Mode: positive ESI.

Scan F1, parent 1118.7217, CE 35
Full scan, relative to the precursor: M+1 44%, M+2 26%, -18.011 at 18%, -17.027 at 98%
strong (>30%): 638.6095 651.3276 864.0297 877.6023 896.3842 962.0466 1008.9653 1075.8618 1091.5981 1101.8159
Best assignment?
Best ion formula, uncertain: C60H96N9O11+. Another ion of the same compound would help confirm this. Much of the strong signal is not assigned to this ion. RT 49.7 min.

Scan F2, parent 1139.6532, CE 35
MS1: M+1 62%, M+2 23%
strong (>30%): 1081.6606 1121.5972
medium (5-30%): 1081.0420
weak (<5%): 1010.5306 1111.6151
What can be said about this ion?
[M+K]+ of C60H92N8O11; a weak lead is Aureobasidin A, CCC(C)C1NC(=O)C2CCCN2C(=O)C(Cc2ccccc2)N(C)C(=O)C(Cc2ccccc2)NC(=O)C(C(C)C)N(C)C(=O)C(C(C)CC)OC(=O)C(C(C)(C)O)N(C)C(=O)C(CC(C)C)NC(=O)C(C(C)C)N(C)C1=O or something close to it. Another ion of the same compound would help confirm this. RT 49.8 min.

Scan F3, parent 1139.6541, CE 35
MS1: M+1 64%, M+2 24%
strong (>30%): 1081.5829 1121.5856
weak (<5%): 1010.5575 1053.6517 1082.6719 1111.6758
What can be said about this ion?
[M+K]+ of C60H92N8O11; a weak lead is Aureobasidin A, CCC(C)C1NC(=O)C2CCCN2C(=O)C(Cc2ccccc2)N(C)C(=O)C(Cc2ccccc2)NC(=O)C(C(C)C)N(C)C(=O)C(C(C)CC)OC(=O)C(C(C)(C)O)N(C)C(=O)C(CC(C)C)NC(=O)C(C(C)C)N(C)C1=O or something close to it. Another ion of the same compound would help confirm this. RT 49.8 min.

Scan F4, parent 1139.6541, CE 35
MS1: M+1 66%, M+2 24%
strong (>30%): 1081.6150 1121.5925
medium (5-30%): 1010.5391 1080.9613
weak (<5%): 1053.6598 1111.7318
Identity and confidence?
[M+K]+ of C60H92N8O11; a weak lead is Aureobasidin A, CCC(C)C1NC(=O)C2CCCN2C(=O)C(Cc2ccccc2)N(C)C(=O)C(Cc2ccccc2)NC(=O)C(C(C)C)N(C)C(=O)C(C(C)CC)OC(=O)C(C(C)(C)O)N(C)C(=O)C(CC(C)C)NC(=O)C(C(C)C)N(C)C1=O or something close to it. Another ion of the same compound would help confirm this. RT 49.7 min.

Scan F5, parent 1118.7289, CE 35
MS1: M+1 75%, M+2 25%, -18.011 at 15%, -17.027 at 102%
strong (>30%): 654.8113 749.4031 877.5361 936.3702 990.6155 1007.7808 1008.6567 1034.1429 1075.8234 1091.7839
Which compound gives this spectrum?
Best ion formula, uncertain: C60H96N9O11+. Another ion of the same compound would help confirm this. Much of the strong signal is not assigned to this ion. RT 49.7 min.

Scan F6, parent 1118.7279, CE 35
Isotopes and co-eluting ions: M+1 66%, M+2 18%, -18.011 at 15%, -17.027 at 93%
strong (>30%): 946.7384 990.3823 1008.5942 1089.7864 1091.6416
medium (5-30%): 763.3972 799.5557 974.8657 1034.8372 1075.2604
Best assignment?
Best ion formula, uncertain: C60H96N9O11+. Another ion of the same compound would help confirm this. Much of the strong signal is not assigned to this ion. RT 49.6 min.

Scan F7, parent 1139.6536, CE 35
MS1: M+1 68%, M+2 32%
strong (>30%): 1081.5951 [C58H86KN6O11+ (loss of C2H6N2)] 1121.5791
weak (<5%): 1010.5139 1053.5911 1111.5664
Identity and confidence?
[M+K]+ of C60H92N8O11; probably Aureobasidin A, CCC(C)C1NC(=O)C2CCCN2C(=O)C(Cc2ccccc2)N(C)C(=O)C(Cc2ccccc2)NC(=O)C(C(C)C)N(C)C(=O)C(C(C)CC)OC(=O)C(C(C)(C)O)N(C)C(=O)C(CC(C)C)NC(=O)C(C(C)C)N(C)C1=O or a near isomer. Another ion of the same compound would help confirm this. RT 49.6 min.

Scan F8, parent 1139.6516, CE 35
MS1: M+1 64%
strong (>30%): 1081.5969 [C58H86KN6O11+ (loss of C2H6N2)] 1121.6052
weak (<5%): 1010.5203 [C54H77KN5O11+] 1053.5764 1111.6008
What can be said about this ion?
[M+K]+ of C60H92N8O11; a weak lead is Aureobasidin A, CCC(C)C1NC(=O)C2CCCN2C(=O)C(Cc2ccccc2)N(C)C(=O)C(Cc2ccccc2)NC(=O)C(C(C)C)N(C)C(=O)C(C(C)CC)OC(=O)C(C(C)(C)O)N(C)C(=O)C(CC(C)C)NC(=O)C(C(C)C)N(C)C1=O or something close to it. Another ion of the same compound would help confirm this. RT 49.6 min.

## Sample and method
Source given for the study: Brassica oleracea var. capitata
MS platform: LTQ-FT (Thermo Fisher Scientific)
This injection: organism: Brassica oleracea var. capitata; tissue: leaf; cultivar: Teruyoshi
Project: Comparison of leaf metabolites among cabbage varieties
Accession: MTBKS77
